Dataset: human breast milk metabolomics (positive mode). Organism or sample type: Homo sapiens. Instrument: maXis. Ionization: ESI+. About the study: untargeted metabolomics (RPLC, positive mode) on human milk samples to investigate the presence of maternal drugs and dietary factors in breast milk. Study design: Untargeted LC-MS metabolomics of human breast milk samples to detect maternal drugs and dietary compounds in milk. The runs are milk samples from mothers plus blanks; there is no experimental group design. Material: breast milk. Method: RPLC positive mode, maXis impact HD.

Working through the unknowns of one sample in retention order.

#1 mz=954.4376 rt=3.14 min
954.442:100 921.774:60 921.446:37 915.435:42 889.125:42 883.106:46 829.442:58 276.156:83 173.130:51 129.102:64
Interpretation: No formula scored well. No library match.

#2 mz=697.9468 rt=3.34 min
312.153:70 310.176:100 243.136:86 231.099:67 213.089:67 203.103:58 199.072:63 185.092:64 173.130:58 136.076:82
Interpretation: No formula scored well. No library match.

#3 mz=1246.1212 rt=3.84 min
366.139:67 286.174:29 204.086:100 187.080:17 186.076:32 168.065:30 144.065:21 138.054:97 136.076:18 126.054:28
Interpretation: No formula scored well. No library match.

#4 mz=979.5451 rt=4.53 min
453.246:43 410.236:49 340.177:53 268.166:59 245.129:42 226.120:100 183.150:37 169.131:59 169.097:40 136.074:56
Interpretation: No formula scored well. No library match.

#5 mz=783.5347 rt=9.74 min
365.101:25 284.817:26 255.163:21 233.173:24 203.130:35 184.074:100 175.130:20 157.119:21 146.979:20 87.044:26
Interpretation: Low-mass fragments fit 87.044 C4H7O2+. No formula scored well. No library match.

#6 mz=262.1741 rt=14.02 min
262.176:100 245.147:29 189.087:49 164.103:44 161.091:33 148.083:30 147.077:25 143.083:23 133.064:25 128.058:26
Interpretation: Precursor loses NH3 to 245.147. Low-mass fragments fit 161.091 C6H13N2O3+. Ranked ion formulas (unconfirmed): C11H24N3O4+, score 0.30. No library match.
